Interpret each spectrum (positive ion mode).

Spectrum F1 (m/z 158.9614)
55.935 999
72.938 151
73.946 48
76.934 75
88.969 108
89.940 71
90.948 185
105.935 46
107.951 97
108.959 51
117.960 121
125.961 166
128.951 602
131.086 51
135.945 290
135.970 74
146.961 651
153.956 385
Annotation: Reads as inorganic or metal-containing ion. Estimated probability 0.80. Eluted at 6.8 min.

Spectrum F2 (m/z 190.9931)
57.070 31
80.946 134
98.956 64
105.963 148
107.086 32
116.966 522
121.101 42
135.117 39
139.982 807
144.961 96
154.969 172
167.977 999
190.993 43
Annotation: Reads as inorganic or metal-containing ion. Estimated probability 0.80. Eluted at 6.9 min.

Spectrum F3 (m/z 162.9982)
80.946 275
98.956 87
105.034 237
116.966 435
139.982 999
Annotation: Reads as inorganic or metal-containing ion. Estimated probability 0.80. Eluted at 6.6 min.

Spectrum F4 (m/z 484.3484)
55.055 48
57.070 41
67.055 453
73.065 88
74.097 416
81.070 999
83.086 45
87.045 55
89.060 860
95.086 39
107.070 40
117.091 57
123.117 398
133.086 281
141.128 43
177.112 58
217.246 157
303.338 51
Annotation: Tentative formulas, best first: C23H50NO9+ 0.75. Assuming C23H50NO9+: main product ions: 177.112 C8H17O4+, 141.128 C9H17O+, 133.086 C6H13O3+, 123.117 C9H15+, 117.091 C6H13O2+, 89.060 C4H9O2+, 87.045 C4H7O2+, 83.086 C6H11+, 81.070 C6H9+, 73.065 C4H9O+, 67.055 C5H7+, 57.070 C4H9+, 55.055 C4H7+. Eluted at 6.7 min.

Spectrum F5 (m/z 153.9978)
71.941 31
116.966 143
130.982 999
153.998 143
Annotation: Reads as inorganic or metal-containing ion. Estimated probability 0.80. Eluted at 6.8 min.

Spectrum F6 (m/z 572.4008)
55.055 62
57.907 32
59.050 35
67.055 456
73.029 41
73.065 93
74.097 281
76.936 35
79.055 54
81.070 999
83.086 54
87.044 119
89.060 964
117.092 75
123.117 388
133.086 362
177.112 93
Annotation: Ion formula probably C27H58NO11+. The call may need more than this one scan. Estimated probability 0.60. Eluted at 6.9 min.
Peak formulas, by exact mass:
  m/z 55.055 C4H7+
  m/z 67.055 C5H7+
  m/z 73.029 C3H5O2+
  m/z 73.065 C4H9O+
  m/z 79.055 C6H7+
  m/z 81.070 C6H9+
  m/z 83.086 C6H11+
  m/z 87.044 C4H7O2+
  m/z 89.060 C4H9O2+
  m/z 117.092 C6H13O2+
  m/z 123.117 C9H15+
  m/z 133.086 C6H13O3+
  m/z 177.112 C8H17O4+

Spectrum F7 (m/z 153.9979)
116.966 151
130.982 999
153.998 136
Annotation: Reads as inorganic or metal-containing ion. Estimated probability 0.80. Eluted at 6.7 min.

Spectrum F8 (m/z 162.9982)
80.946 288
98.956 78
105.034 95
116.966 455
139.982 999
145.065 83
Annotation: Reads as inorganic or metal-containing ion. A better scan would help confirm this. Estimated probability 0.78. Eluted at 6.7 min.

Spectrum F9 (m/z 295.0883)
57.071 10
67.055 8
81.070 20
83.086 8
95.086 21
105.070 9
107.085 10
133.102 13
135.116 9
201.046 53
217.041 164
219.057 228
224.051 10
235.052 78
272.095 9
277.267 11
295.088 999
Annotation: [M+H]+ of C18H15O2P; best candidate, uncertain: O=P(Oc1ccccc1)(c1ccccc1)c1ccccc1. Estimated probability 0.68. Eluted at 6.6 min.
Possible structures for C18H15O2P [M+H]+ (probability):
  O=P(Oc1ccccc1)(c1ccccc1)c1ccccc1, p=68%
  other, p=32%
Peak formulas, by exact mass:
  m/z 217.041 C12H10O2P+ (C6H6 lost)
  m/z 219.057 C12H12O2P+ (C6H4 lost)
  m/z 295.088 C18H16O2P+ precursor

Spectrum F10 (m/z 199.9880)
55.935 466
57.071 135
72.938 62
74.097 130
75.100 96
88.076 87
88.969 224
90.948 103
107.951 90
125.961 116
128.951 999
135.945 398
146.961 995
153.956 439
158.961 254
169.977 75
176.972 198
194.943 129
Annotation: Reads as inorganic or metal-containing ion. Estimated probability 0.80. Eluted at 6.8 min.

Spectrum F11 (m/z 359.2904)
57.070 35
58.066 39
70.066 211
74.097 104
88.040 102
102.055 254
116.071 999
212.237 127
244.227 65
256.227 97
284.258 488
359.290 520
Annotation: Ion formula probably C19H39N2O4+. Estimated probability 0.73. Eluted at 6.8 min.
Peak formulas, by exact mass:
  m/z 70.066 C4H8N+
  m/z 74.097 C4H12N+
  m/z 88.040 C3H6NO2+
  m/z 102.055 C4H8NO2+
  m/z 116.071 C5H10NO2+
  m/z 212.237 C14H30N+
  m/z 359.290 C19H39N2O4+ precursor

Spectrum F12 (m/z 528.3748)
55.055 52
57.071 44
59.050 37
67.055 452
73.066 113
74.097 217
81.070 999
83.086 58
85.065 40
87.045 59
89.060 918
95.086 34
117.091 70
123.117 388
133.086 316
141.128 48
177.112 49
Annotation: Tentative formulas, best first: C25H54NO10+ 0.65. Assuming C25H54NO10+: main product ions: 177.112 C8H17O4+, 141.128 C9H17O+, 133.086 C6H13O3+, 123.117 C9H15+, 117.091 C6H13O2+, 89.060 C4H9O2+, 87.045 C4H7O2+, 83.086 C6H11+, 81.070 C6H9+, 73.066 C4H9O+, 67.055 C5H7+, 57.071 C4H9+, 55.055 C4H7+. Eluted at 6.8 min.

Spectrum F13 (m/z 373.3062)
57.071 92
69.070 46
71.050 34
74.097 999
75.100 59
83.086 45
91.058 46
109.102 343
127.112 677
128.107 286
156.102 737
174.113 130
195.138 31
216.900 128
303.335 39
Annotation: Ion C20H41N2O4+, likely [M+NH4]+ of C20H37NO4; structure open. Estimated probability 0.75. Eluted at 6.7 min.
Peak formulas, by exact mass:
  m/z 57.071 C4H9+
  m/z 69.070 C5H9+
  m/z 74.097 C4H12N+
  m/z 83.086 C6H11+
  m/z 109.102 C8H13+
  m/z 127.112 C8H15O+
  m/z 128.107 C7H14NO+
  m/z 156.102 C8H14NO2+
  m/z 174.113 C8H16NO3+

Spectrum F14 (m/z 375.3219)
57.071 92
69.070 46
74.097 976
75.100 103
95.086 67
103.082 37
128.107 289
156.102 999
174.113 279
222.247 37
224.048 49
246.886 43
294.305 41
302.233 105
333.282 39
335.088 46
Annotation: Tentative formulas, best first: C20H43N2O4+ 0.87. Assuming C20H43N2O4+: fragment formulas: 302.233 C16H32NO4+, 174.113 C8H16NO3+, 156.102 C8H14NO2+, 128.107 C7H14NO+, 95.086 C7H11+, 74.097 C4H12N+, 69.070 C5H9+, 57.071 C4H9+. Eluted at 6.6 min.

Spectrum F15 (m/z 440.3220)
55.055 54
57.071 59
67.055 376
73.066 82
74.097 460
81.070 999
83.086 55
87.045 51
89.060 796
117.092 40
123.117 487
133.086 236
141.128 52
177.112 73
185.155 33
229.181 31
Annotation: Ion formula probably C21H46NO8+. The call may need more than this one scan. Estimated probability 0.65. Eluted at 6.8 min.
Peak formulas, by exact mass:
  m/z 55.055 C4H7+
  m/z 57.071 C4H9+
  m/z 67.055 C5H7+
  m/z 73.066 C4H9O+
  m/z 81.070 C6H9+
  m/z 83.086 C6H11+
  m/z 87.045 C4H7O2+
  m/z 89.060 C4H9O2+
  m/z 117.092 C6H13O2+
  m/z 123.117 C9H15+
  m/z 133.086 C6H13O3+
  m/z 141.128 C9H17O+
  m/z 177.112 C8H17O4+

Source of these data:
Instrument: Q Exactive HF
Preparation in this study: Culture supernatant extracted by solid phase extraction (PPL); untargeted LC-MS/MS on Q Exactive HF.
Run type: medium control
Extract: solid phase extraction (PPL)
Project: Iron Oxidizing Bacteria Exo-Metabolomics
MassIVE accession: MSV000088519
